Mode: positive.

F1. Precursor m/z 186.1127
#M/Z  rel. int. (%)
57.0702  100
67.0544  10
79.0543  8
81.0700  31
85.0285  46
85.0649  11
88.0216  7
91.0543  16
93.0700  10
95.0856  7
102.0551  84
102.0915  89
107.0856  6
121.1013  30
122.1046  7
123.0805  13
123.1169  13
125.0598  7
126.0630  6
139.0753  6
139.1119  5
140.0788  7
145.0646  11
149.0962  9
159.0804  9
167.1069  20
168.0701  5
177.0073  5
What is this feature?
Likely formula C9H15NO3 ([M+H]+, ion C9H16NO3+). Estimated probability 0.82. Retention 3.1 min.
Peaks:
- 57.0702: C4H9+
- 67.0544: C5H7+
- 79.0543: C6H7+
- 81.0700: C6H9+
- 85.0285: C4H5O2+
- 85.0649: C5H9O+
- 91.0543: C7H7+ (C2H9NO3 lost)
- 93.0700: C7H9+ (C2H7NO3 lost)
- 95.0856: C7H11+ (C2H5NO3 lost)
- 102.0551: C4H8NO2+ (C5H8O lost)
- 102.0915: C5H12NO+ (C4H4O2 lost)
- 107.0856: C8H11+ (CH5NO3 lost)
- 123.0805: C8H11O+ (CH5NO2 lost)
- 125.0598: C7H9O2+ (C2H7NO lost)
- 139.0753: C8H11O2+ (CH5NO lost)
Ranked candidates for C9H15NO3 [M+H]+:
- CC(=O)CC(=O)NC(=O)CC(C)C (in silico), p=7%
- 2-methyl-N-(3-oxobutanoyl)butanamide, CCC(C)C(=O)NC(=O)CC(C)=O, p=6%
- N-(3-oxobutanoyl)pentanamide, CCCCC(=O)NC(=O)CC(C)=O, p=4%
- not listed, p=83%

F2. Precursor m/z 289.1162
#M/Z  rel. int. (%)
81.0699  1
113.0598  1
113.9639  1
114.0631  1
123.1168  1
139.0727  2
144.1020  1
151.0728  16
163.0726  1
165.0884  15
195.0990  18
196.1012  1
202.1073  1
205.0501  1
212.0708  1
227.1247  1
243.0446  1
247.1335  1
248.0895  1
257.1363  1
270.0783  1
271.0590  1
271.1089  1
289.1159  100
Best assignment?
Fragments with one fitting formula: 144.1020 C7H14NO2+, 113.0598 C6H9O2+. Tentative formulas, best first: C13H18N2NaO4+ (74% of fragment height). Retention 3.1 min.

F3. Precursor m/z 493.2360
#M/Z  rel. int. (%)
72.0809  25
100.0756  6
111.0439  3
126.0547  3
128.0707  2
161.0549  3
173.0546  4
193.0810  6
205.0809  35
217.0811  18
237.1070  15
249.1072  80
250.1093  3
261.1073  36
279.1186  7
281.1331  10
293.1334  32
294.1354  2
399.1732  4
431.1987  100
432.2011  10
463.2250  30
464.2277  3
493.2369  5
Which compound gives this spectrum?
Precursor loses CH2O to 463.2250. Fragments with one fitting formula: 100.0756 C5H10NO+, 72.0809 C4H10N+. Retention 3.0 min.

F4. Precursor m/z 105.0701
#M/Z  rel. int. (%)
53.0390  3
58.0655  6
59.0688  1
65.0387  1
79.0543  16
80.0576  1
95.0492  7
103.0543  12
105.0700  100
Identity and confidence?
Ion formula C8H9+; adduct and structure open. Retention 3.2 min.

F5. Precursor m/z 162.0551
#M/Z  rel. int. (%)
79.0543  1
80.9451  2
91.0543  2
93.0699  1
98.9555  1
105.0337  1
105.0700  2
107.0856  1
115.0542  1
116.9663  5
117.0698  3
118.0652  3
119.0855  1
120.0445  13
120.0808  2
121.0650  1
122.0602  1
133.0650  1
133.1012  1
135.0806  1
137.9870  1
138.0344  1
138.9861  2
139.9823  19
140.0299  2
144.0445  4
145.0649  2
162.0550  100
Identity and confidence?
Likely formula C9H7NO2 ([M+H]+, ion C9H8NO2+). Retention 3.1 min.

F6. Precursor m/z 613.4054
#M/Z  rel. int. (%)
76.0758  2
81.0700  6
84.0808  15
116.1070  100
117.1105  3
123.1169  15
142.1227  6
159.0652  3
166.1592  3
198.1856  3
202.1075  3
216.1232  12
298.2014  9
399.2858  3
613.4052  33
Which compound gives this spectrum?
Likely formula C32H56N2O9 ([M+H]+, ion C32H57N2O9+). Estimated probability 0.78. Retention 3.1 min.
Peaks:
- 81.0700: C6H9+
- 84.0808: C5H10N+
- 116.1070: C6H14NO+
- 123.1169: C9H15+
- 142.1227: C8H16NO+
- 216.1232: C10H18NO4+
- 298.2014: C16H28NO4+
- 613.4052: C32H57N2O9+ (precursor)

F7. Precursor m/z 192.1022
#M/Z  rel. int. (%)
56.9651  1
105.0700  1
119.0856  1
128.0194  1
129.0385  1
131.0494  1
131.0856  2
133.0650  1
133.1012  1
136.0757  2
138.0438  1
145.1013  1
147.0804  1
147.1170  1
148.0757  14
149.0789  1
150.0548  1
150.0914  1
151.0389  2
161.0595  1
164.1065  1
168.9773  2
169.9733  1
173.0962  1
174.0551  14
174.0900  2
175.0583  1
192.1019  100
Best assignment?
Ion formula C11H14NO2+; adduct and structure open. Retention 3.0 min.

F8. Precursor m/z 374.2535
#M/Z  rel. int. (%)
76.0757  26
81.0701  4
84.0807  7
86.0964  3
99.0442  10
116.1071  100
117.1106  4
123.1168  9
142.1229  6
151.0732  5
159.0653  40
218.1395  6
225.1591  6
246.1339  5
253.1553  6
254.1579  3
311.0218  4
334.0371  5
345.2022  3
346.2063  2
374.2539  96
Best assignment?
Tentative composition C19H36NO6+. Estimated probability 0.51. Retention 3.1 min.
Peaks:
- 76.0757: C3H10NO+
- 84.0807: C5H10N+
- 99.0442: C5H7O2+
- 116.1071: C6H14NO+
- 123.1168: C9H15+
- 142.1229: C8H16NO+
- 159.0653: C7H11O4+
- 218.1395: C10H20NO4+
- 246.1339: C11H20NO5+
- 374.2539: C19H36NO6+ (precursor)

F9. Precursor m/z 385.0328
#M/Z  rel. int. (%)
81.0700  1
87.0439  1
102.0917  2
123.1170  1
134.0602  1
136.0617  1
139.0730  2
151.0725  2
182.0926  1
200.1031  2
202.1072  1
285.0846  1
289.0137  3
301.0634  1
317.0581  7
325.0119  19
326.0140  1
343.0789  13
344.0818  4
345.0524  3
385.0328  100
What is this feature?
Tentative composition C14H16Cl2N2NaO5+. Another ion of the same compound would help confirm this. Retention 3.1 min.

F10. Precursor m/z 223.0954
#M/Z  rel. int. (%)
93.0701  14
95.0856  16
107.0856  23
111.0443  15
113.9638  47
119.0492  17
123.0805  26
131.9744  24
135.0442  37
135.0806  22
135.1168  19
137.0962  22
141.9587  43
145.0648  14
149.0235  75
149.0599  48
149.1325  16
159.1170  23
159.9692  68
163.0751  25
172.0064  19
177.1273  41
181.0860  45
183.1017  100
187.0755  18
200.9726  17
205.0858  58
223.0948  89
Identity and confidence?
Precursor loses H2O to 205.0858, C2H2O to 181.0860, C2H4O2 to 163.0751, C3H2O3 to 137.0962. Fragments with one fitting formula: 137.0962 C9H13O+, 135.1168 C10H15+, 135.0806 C9H11O+, 123.0805 C8H11O+, 111.0443 C6H7O2+, 107.0856 C8H11+, 95.0856 C7H11+, 93.0701 C7H9+. Retention 3.2 min.

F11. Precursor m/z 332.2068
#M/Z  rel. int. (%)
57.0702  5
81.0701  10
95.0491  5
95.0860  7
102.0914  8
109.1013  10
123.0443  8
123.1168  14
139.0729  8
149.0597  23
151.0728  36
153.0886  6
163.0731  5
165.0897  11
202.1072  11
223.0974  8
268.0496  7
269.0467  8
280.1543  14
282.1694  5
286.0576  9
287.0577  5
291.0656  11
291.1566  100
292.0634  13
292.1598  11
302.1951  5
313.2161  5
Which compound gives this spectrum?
Tentative composition C16H30NO6+. This scan alone may not settle the call. Some main peaks are unassigned, so the spectrum may be mixed. Retention 3.2 min.

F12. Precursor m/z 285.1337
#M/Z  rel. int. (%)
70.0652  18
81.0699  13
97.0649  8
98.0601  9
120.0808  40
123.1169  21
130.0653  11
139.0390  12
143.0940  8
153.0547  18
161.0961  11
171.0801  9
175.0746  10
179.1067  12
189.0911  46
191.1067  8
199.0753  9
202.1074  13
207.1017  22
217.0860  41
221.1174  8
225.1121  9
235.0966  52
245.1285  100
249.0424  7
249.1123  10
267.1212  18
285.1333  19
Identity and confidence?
Probably not a sample metabolite as such: calcium adduct ion, CaC8H25N2O6+. Estimated probability 0.55. Retention 3.1 min.

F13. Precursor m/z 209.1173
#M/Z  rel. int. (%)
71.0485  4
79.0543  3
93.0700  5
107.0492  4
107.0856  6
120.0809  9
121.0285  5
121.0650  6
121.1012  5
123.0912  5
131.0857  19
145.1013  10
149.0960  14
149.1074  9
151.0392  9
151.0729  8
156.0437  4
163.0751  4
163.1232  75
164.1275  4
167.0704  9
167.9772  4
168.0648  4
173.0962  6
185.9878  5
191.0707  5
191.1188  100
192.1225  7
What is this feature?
Tentative composition C12H17O3+. Some main peaks are unassigned, so the spectrum may be mixed. Retention 3.0 min.

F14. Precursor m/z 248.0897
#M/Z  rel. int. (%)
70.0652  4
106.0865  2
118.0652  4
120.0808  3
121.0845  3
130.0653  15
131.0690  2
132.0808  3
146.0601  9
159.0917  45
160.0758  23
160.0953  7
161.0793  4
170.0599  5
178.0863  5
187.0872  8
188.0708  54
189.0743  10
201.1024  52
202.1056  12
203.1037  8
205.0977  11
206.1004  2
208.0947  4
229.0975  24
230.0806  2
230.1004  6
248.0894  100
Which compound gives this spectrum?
Ion formula C11H15NNaO4+; adduct and structure open. Another ion of the same compound would help confirm this. Retention 3.1 min.

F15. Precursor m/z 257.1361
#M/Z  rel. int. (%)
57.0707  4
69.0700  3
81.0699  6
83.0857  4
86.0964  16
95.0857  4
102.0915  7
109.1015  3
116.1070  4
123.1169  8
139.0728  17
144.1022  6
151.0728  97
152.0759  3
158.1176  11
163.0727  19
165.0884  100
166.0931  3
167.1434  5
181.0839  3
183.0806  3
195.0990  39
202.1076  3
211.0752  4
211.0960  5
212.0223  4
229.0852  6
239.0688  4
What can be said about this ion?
Fragments with one fitting formula: 102.0915 C5H12NO+, 86.0964 C5H12N+, 81.0699 C6H9+. Commonly read as 86.0964 (leucine or isoleucine immonium), though other structures fit. Retention 3.1 min.

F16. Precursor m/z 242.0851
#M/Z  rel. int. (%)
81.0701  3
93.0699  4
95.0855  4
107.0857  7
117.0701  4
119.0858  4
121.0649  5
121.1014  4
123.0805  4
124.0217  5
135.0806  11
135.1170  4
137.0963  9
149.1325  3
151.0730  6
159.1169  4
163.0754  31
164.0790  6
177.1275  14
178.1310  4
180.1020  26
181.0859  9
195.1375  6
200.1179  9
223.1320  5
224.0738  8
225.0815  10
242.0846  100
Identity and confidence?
Precursor loses H2O to 224.0738. Fragments with one fitting formula: 137.0963 C9H13O+, 135.1170 C10H15+, 135.0806 C9H11O+, 123.0805 C8H11O+, 121.1014 C9H13+, 121.0649 C8H9O+, 119.0858 C9H11+, 117.0701 C9H9+, 107.0857 C8H11+, 95.0855 C7H11+, 93.0699 C7H9+, 81.0701 C6H9+. Retention 3.1 min.

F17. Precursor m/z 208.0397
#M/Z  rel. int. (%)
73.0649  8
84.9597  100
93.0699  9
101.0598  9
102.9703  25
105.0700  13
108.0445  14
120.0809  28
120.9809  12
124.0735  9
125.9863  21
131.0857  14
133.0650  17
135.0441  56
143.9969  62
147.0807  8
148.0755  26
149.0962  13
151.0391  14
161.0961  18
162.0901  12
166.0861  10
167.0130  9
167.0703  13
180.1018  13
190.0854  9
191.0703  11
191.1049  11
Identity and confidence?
Fragments with one fitting formula: 73.0649 C4H9O+. Retention 3.1 min.

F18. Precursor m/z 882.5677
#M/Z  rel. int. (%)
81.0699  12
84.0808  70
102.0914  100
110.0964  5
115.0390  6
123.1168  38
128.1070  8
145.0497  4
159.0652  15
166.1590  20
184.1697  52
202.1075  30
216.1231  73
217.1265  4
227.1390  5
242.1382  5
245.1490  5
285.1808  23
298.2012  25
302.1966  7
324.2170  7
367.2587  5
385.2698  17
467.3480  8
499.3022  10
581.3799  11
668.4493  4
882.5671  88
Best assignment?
Fragments with one fitting formula: 166.1590 C11H20N+, 159.0652 C7H11O4+, 128.1070 C7H14NO+, 123.1168 C9H15+, 115.0390 C5H7O3+, 110.0964 C7H12N+, 102.0914 C5H12NO+, 84.0808 C5H10N+, 81.0699 C6H9+. Commonly read as 84.0808 (lysine or pipecolate immonium), though other structures fit. Retention 3.0 min.

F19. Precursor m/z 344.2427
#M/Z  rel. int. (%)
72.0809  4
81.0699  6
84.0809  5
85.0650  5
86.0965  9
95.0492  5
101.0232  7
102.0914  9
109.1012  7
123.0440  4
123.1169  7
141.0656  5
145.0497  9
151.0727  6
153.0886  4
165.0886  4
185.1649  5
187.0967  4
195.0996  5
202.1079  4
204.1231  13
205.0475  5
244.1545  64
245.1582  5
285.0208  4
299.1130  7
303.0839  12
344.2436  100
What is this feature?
Likely formula C18H33NO5 ([M+H]+, ion C18H34NO5+). Class: Fatty Acyls. This scan alone may not settle the call. Estimated probability 0.85. Retention 3.2 min.
Peaks:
- 72.0809: C4H10N+
- 81.0699: C6H9+
- 84.0809: C5H10N+
- 85.0650: C5H9O+
- 86.0965: C5H12N+
- 95.0492: C6H7O+
- 101.0232: C4H5O3+
- 102.0914: C5H12NO+
- 109.1012: C8H13+
- 123.0440: C7H7O2+
- 123.1169: C9H15+
- 145.0497: C6H9O4+
- 187.0967: C9H15O4+
- 202.1079: C9H16NO4+
- 204.1231: C9H18NO4+
- 244.1545: C12H22NO4+
- 344.2436: C18H34NO5+ (precursor)

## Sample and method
Species: Alternaria
Acquired on: Q Exactive
Sample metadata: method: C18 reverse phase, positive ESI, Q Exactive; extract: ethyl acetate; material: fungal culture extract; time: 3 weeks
Title: Chemical and Genetic Fungal Diversity
Keywords: LCMS, ALTERNARIA
